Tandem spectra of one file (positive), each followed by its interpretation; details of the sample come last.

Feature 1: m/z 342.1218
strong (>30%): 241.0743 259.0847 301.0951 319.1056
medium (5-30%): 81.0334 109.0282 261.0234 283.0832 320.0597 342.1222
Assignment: Low-mass fragments fit 109.0282 C6H5O2+, 81.0334 C5H5O+. Observed at 164 s.

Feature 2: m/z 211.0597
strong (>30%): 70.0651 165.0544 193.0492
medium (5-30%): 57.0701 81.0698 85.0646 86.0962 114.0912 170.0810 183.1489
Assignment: Precursor loses H2O to 193.0492, CH2O2 to 165.0544. Low-mass fragments fit 85.0646 C5H9O+, 81.0698 C6H9+, 57.0701 C4H9+. Observed at 164 s.

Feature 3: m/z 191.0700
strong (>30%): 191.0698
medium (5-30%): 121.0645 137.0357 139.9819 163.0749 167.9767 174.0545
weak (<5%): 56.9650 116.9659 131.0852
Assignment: Probably not a sample metabolite as such: calcium adduct ion, CaC5H15N2O3+. Observed at 165 s.

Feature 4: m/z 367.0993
strong (>30%): 367.0988 [C15H20NaO9+ (precursor)]
medium (5-30%): 247.0957 [C14H15O4+] 335.1115
weak (<5%): 60.0446 109.0282 [C6H5O2+] 151.0724 [C7H12NaO2+] 181.0470 [C7H10NaO4+] 209.0416 [C8H10NaO5+] 307.1156 321.1323
Assignment: Ion C15H20NaO9+, likely [M+Na]+ of C15H20O9; structure open. This scan alone may not settle the call. Observed at 165 s.

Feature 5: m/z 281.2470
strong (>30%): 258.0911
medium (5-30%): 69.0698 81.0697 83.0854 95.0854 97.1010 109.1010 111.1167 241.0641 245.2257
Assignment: Ion formula C18H33O2+; adduct and structure open. Observed at 166 s.

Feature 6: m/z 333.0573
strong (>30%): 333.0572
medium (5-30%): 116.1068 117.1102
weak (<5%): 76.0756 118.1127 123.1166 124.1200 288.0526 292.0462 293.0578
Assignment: Ion formula C14H14NaO8+; adduct and structure open. Another ion of the same compound would help confirm this. Observed at 167 s.

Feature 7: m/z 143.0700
strong (>30%): 60.0446 69.0699 [C5H9+] 79.0542 [C6H7+] 81.0698 [C6H9+] 83.0126 [C4H3O2+] 83.0854 97.0647 [C6H9O+] 120.0234 125.0595 [C7H9O2+] 143.0705 [C7H11O3+ (precursor)]
Assignment: Ion C7H11O3+, likely [M+H]+ of C7H10O3; structure open. Observed at 169 s.

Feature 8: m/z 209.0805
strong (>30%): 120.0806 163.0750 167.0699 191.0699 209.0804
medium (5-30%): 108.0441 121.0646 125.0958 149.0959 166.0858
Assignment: Precursor loses H2O to 191.0699, C2H2O to 167.0699, CH2O2 to 163.0750. Ranked ion formulas (unconfirmed): C11H13O4+ (57% of fragment height). The first would be C11H12O4 as [M+H]+. If C11H13O4+: peaks explained: 191.0699 C11H11O3+, 167.0699 C9H11O3+, 163.0750 C10H11O2+, 125.0958 C8H13O+, 121.0646 C8H9O+. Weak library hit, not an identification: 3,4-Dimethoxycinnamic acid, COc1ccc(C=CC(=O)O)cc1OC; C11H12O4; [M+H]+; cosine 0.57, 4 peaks. Observed at 170 s.

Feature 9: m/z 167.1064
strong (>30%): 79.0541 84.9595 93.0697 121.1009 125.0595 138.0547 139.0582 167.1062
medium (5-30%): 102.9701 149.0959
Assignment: Precursor loses H2O to 149.0959, C3H6 to 125.0595, CH2O2 to 121.1009. Low-mass fragments fit 149.0959 C10H13O+, 125.0595 C7H9O2+, 121.1009 C9H13+, 93.0697 C7H9+, 79.0541 C6H7+. Observed at 170 s.

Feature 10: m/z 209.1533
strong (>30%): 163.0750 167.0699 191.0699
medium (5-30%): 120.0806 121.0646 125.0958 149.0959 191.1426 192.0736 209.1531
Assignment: Low-mass fragments fit 149.0959 C10H13O+, 125.0958 C8H13O+, 121.0646 C8H9O+. Observed at 170 s.

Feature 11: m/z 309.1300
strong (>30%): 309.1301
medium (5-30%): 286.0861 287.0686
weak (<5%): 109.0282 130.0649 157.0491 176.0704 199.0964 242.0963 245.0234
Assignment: Ion formula probably C14H22NaO6+. Another ion of the same compound would help confirm this. Observed at 170 s.

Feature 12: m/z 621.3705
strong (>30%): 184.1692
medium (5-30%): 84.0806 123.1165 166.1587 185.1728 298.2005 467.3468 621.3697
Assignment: Low-mass fragments fit 166.1587 C11H20N+, 123.1165 C9H15+, 84.0806 C5H10N+. Observed at 171 s.

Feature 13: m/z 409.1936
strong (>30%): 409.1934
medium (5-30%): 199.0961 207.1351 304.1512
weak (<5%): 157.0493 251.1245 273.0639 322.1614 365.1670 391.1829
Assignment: Precursor loses H2O to 391.1829. Ranked ion formulas (unconfirmed): C18H30N2NaO7+ (89% of fragment height). The first would be C18H30N2O7 as [M+Na]+. If C18H30N2NaO7+: main product ions: 391.1829 C18H28N2NaO6+, 365.1670 C16H26N2NaO6+, 322.1614 C15H25NNaO5+, 304.1512 C15H23NNaO4+, 251.1245 C12H20NaO4+, 207.1351 C11H20NaO2+, 199.0961 C10H15O4+, 157.0493 C7H9O4+. Observed at 171 s.

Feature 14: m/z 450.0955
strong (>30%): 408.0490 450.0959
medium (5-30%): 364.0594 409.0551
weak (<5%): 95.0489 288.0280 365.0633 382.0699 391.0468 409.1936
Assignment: Precursor loses C3H6 to 408.0490. Ranked ion formulas (unconfirmed): C19H20N3O8S+ (92% of fragment height). The first would be C19H19N3O8S as [M+H]+. If C19H20N3O8S+: fragments: 408.0490 C16H14N3O8S+, 391.0468 C18H15O8S+, 382.0699 C15H16N3O7S+, 364.0594 C15H14N3O6S+, 95.0489 C6H7O+. Observed at 172 s.

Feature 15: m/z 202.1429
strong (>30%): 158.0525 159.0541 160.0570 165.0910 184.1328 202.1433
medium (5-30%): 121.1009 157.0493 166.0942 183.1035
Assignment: Ion formula probably C10H20NO3+. Observed at 172 s.

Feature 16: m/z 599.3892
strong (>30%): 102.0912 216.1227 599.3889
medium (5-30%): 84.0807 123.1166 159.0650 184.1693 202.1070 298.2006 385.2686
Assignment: Ranked ion formulas (unconfirmed): C31H55N2O9+ (98% of fragment height). If C31H55N2O9+: peaks explained: 385.2686 C20H37N2O5+, 298.2006 C16H28NO4+, 216.1227 C10H18NO4+, 202.1070 C9H16NO4+, 184.1693 C11H22NO+, 159.0650 C7H11O4+, 123.1166 C9H15+, 102.0912 C5H12NO+, 84.0807 C5H10N+. Observed at 173 s.

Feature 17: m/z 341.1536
strong (>30%): 217.0803 [C6H11N5O4+•] 249.1064 [C8H14N6NaO2+] 279.1168 [C9H16N6NaO3+]
medium (5-30%): 280.1196 293.1324 [C10H18N6NaO3+]
weak (<5%): 250.1093
Assignment: Ion C11H22N6NaO5+, likely [M+Na]+ of C11H22N6O5; structure open. Observed at 174 s.
Chance of each structure for C11H22N6O5 [M+Na]+: COCNc1nc(N(CO)COC)nc(N(CO)COC)n1, p=0.20; COCN(CO)c1nc(NCO)nc(N(COC)COC)n1, p=0.17; something else, p=0.63

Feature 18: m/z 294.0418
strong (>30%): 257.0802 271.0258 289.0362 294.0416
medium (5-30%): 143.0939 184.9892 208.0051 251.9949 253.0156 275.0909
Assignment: Precursor loses C3H6 to 251.9949. Observed at 175 s.

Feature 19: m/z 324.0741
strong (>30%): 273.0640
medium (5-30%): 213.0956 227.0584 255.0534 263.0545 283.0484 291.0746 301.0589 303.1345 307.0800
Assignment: Ranked ion formulas (unconfirmed): C14H15ClN3O4+ (64% of fragment height). Observed at 175 s.

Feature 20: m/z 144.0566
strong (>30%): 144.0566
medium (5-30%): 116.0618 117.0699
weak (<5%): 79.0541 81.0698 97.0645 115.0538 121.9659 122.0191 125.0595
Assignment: Precursor loses CO to 116.0618. Low-mass fragments fit 115.0538 C9H7+, 81.0698 C6H9+, 79.0541 C6H7+. Observed at 177 s.

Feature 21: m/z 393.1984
strong (>30%): 393.1985 [C18H30N2NaO6+ (precursor)]
medium (5-30%): 207.1351 [C11H20NaO2+] 304.1511 [C15H23NNaO4+] 322.1615 [C15H25NNaO5+]
weak (<5%): 85.0646 [C5H9O+] 163.0835 [C7H12N2NaO+] 208.1382 251.1247 [C12H20NaO4+] 305.1547 363.1882 [C17H28N2NaO5+]
Assignment: Ion formula probably C18H30N2NaO6+. Observed at 177 s.

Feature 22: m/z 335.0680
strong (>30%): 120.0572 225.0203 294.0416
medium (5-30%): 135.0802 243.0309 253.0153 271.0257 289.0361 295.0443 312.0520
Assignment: Low-mass fragments fit 135.0802 C9H11O+. Observed at 178 s.

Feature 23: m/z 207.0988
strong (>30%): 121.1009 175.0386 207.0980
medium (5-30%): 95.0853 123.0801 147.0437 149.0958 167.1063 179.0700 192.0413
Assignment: Low-mass fragments fit 123.0801 C8H11O+, 121.1009 C9H13+, 95.0853 C7H11+. Observed at 178 s.

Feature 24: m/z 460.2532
strong (>30%): 123.1166 [C9H15+] 216.1227 [C10H18NO4+] 246.1331 [C11H20NO5+] 460.2531 [C22H38NO9+ (precursor)]
medium (5-30%): 81.0698 [C6H9+] 89.0595 [C4H9O2+] 102.0912 [C5H12NO+] 159.0649 [C7H11O4+] 189.0754 [C8H13O5+] 414.1089
Assignment: Ion C22H38NO9+, likely [M+H]+ of C22H37NO9; structure open. Observed at 179 s.
Chance of each structure for C22H37NO9 [M+H]+: COC(=O)CCC(=O)OC1CC(C)(C)N(CCOC(=O)CCC(=O)OCCO)C(C)(C)C1 (in silico), p=0.20; something else, p=0.80

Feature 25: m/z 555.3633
strong (>30%): 58.0653 [C3H8N+] 84.0806 [C5H10N+] 123.1166 [C9H15+] 140.1431 [C9H18N+] 166.1586 [C11H20N+] 216.1226 [C10H18NO4+] 298.2006 [C16H28NO4+] 555.3624 [C29H51N2O8+ (precursor)]
medium (5-30%): 159.0648 [C7H11O4+] 423.3204 [C24H43N2O4+]
Assignment: Ion C29H51N2O8+, likely [M+H]+ of C29H50N2O8; structure open. Observed at 180 s.

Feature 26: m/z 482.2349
strong (>30%): 84.0806 [C5H10N+] 166.1587 [C11H20N+] 298.2005 [C16H28NO4+] 328.2108 [C17H30NO5+]
medium (5-30%): 110.0963 [C7H12N+] 123.1165 [C9H15+] 299.2038
weak (<5%): 81.0333 [C5H5O+] 329.2142
Assignment: Ion C22H37NNaO9+, likely [M+Na]+ of C22H37NO9; structure open. Another ion of the same compound would help confirm this. Observed at 180 s.

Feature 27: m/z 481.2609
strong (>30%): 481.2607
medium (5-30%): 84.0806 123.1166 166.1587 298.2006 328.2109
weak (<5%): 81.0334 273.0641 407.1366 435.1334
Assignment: Low-mass fragments fit 166.1587 C11H20N+, 123.1166 C9H15+, 84.0806 C5H10N+, 81.0334 C5H5O+. Observed at 181 s.

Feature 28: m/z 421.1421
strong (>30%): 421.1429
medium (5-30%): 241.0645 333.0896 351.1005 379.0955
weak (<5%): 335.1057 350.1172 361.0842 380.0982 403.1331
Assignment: Precursor loses C3H6 to 379.0955. Ranked ion formulas (unconfirmed): C28H21O4+ (80% of fragment height); C20H25N2O6S+ (82% of fragment height). If C28H21O4+: assigned ions: 403.1331 C28H19O3+, 379.0955 C25H15O4+, 361.0842 C25H13O3+, 351.1005 C24H15O3+, 335.1057 C24H15O2+, 333.0896 C24H13O2+. Observed at 183 s.

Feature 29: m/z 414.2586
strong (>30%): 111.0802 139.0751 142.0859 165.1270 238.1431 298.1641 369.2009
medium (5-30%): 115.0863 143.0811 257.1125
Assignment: Precursor loses C2H7N to 369.2009. Ranked ion formulas (unconfirmed): C20H36N3O6+ (94% of fragment height). The first would be C20H35N3O6 as [M+H]+. If C20H36N3O6+: fragments: 369.2009 C18H29N2O6+, 298.1641 C15H24NO5+, 257.1125 C11H17N2O5+, 238.1431 C13H20NO3+, 165.1270 C11H17O+, 143.0811 C6H11N2O2+, 142.0859 C7H12NO2+, 139.0751 C8H11O2+, 115.0863 C5H11N2O+, 111.0802 C7H11O+. Observed at 186 s.

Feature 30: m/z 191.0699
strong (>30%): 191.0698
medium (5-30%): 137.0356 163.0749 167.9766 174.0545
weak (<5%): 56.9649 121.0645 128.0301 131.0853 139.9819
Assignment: Probably not a sample metabolite as such: calcium adduct ion, CaC5H15N2O3+. Observed at 186 s.

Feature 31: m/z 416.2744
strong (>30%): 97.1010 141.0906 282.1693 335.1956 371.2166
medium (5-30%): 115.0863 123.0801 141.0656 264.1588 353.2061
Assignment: Precursor loses C2H7N to 371.2166. Ranked ion formulas (unconfirmed): C20H38N3O6+ (95% of fragment height). The first would be C20H37N3O6 as [M+H]+. If C20H38N3O6+: fragment formulas: 371.2166 C18H31N2O6+, 353.2061 C18H29N2O5+, 335.1956 C18H27N2O4+, 282.1693 C15H24NO4+, 141.0906 C8H13O2+, 141.0656 C6H9N2O2+, 123.0801 C8H11O+, 115.0863 C5H11N2O+, 97.1010 C7H13+. Observed at 188 s.

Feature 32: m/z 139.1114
strong (>30%): 81.0697 [C6H9+] 83.0490 [C5H7O+] 93.0697 [C7H9+] 95.0126 97.0646 [C6H9O+] 111.0438 121.0281 139.1114 [C9H15O+ (precursor)]
medium (5-30%): 95.0489 [C6H7O+] 121.1009 [C9H13+]
Assignment: Ion formula C9H15O+; adduct and structure open. Observed at 190 s.
Chance of each structure for C9H14O [M+H]+: 2,4-Nonadienal, CCCCC=CC=CC=O, p=0.25; something else, p=0.75

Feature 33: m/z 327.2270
strong (>30%): 69.0698 [C5H9+] 83.0853 [C6H11+] 97.0646 [C6H9O+] 115.0863 [C5H11N2O+] 142.0859 [C7H12NO2+] 143.0811 [C6H11N2O2+] 161.0917 [C6H13N2O3+] 167.1426 [C11H19O+]
medium (5-30%): 125.0958 [C8H13O+] 238.1432 [C13H20NO3+]
Assignment: Ion formula probably C17H31N2O4+. Observed at 191 s.

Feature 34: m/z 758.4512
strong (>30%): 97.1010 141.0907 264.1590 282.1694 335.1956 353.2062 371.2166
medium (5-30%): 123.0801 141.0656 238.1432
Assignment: Low-mass fragments fit 141.0907 C8H13O2+, 141.0656 C6H9N2O2+, 123.0801 C8H11O+, 97.1010 C7H13+. Observed at 191 s.

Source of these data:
Organism: Alternaria
MS platform: Q Exactive
Extract: ethyl acetate
Time: 3 weeks
Material: fungal culture extract
Method: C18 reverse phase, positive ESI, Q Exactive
Title: Chemical and Genetic Fungal Diversity
Tags: LCMS, ALTERNARIA
